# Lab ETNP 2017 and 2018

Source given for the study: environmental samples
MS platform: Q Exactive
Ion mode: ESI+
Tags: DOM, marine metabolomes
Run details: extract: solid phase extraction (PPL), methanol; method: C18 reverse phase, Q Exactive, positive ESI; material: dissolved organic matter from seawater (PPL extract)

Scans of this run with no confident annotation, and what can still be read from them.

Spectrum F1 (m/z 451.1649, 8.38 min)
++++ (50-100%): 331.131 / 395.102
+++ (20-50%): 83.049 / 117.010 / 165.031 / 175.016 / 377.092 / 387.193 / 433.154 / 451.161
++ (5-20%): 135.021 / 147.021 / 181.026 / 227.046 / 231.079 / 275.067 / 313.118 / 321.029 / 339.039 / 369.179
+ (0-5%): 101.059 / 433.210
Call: Ion formula probably C19H33O8P2+. Confidence 0.61.
Peaks:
m/z 83.049 C5H7O+
m/z 101.059 C5H9O2+
m/z 135.021 C4H8O3P+
m/z 147.021 C5H8O3P+
m/z 165.031 C5H10O4P+
m/z 175.016 C6H8O4P+
m/z 181.026 C5H10O5P+
m/z 227.046 C10H12O4P+
m/z 231.079 C10H16O4P+
m/z 321.029 C11H15O7P2+ (loss of C8H18O)
m/z 339.039 C11H17O8P2+ (loss of C8H16)
m/z 377.092 C15H23O7P2+ (loss of C4H10O)
m/z 395.102 C15H25O8P2+ (loss of C4H8)
m/z 433.154 C19H31O7P2+ (loss of H2O)
m/z 451.161 precursor

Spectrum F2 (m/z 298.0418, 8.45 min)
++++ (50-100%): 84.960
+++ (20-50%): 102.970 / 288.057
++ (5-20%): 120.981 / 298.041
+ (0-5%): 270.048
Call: Reads as inorganic or metal-containing ion. Confidence 0.80.

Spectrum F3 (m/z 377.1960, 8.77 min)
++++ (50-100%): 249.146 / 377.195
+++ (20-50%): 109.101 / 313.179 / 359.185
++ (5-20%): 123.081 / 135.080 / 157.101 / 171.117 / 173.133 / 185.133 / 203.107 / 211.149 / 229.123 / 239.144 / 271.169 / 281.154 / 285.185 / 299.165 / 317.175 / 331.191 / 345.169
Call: Ion formula C21H29O6+; adduct and structure open. Confidence 0.99.
Peaks:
m/z 109.101 C8H13+
m/z 123.081 C8H11O+
m/z 135.080 C9H11O+
m/z 157.101 C12H13+
m/z 171.117 C13H15+
m/z 173.133 C13H17+
m/z 185.133 C14H17+ (loss of C7H12O6)
m/z 203.107 C13H15O2+ (loss of C8H14O4)
m/z 211.149 C16H19+ (loss of C5H10O6)
m/z 229.123 C15H17O2+ (loss of C6H12O4)
m/z 239.144 C17H19O+ (loss of C4H10O5)
m/z 271.169 C18H23O2+ (loss of C3H6O4)
m/z 281.154 C19H21O2+ (loss of C2H8O4)
m/z 285.185 C19H25O2+ (loss of C2H4O4)
m/z 299.165 C19H23O3+ (loss of C2H6O3)
m/z 313.179 C20H25O3+ (loss of CH2O2 + H2O)
m/z 317.175 C19H25O4+ (loss of C2H4O2)
m/z 331.191 C20H27O4+ (loss of CH2O2)
m/z 345.169 C20H25O5+ (loss of CH4O)
m/z 359.185 C21H27O5+ (loss of H2O)
m/z 377.195 precursor
